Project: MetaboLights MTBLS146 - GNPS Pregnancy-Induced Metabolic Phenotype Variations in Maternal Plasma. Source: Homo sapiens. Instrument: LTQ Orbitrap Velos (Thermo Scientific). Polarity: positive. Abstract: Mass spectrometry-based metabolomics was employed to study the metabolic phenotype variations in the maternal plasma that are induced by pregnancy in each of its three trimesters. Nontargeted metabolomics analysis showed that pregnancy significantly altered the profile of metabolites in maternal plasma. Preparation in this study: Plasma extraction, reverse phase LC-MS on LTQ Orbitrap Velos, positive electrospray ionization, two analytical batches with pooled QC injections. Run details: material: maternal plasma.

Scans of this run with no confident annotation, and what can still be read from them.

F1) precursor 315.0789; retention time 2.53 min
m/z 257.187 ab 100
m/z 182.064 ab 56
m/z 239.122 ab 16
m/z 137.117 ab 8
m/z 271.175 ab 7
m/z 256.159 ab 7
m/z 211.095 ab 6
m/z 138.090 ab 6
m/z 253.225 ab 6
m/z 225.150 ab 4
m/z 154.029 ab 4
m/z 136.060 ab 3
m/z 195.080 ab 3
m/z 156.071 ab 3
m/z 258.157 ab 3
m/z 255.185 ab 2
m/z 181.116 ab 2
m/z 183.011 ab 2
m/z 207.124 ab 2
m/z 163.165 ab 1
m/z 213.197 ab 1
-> Best ion formula, uncertain: C10H16N2NaO8+. This scan alone may not settle the call. Some main peaks are unassigned, so the spectrum may be mixed.

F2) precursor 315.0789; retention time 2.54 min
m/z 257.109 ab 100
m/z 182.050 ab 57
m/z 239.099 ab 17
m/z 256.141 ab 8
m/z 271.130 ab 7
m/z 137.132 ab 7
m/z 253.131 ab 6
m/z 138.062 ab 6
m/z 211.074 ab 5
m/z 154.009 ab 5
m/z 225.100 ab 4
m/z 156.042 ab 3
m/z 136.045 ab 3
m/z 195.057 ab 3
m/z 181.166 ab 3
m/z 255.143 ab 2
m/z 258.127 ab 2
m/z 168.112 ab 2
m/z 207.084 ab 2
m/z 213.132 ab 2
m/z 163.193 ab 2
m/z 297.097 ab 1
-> Best ion formula, uncertain: C10H16N2NaO8+. This scan alone may not settle the call. Some main peaks are unassigned, so the spectrum may be mixed.

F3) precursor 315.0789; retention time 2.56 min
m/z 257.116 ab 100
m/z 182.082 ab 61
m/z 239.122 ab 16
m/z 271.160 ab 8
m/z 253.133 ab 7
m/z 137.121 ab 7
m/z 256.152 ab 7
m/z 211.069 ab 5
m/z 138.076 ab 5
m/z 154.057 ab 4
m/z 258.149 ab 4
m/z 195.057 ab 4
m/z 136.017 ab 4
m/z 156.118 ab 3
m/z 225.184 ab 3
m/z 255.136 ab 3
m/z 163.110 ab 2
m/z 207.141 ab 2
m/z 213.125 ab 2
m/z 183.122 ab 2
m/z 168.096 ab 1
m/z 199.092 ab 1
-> Best ion formula, uncertain: C10H16N2NaO8+. This scan alone may not settle the call. Some main peaks are unassigned, so the spectrum may be mixed.
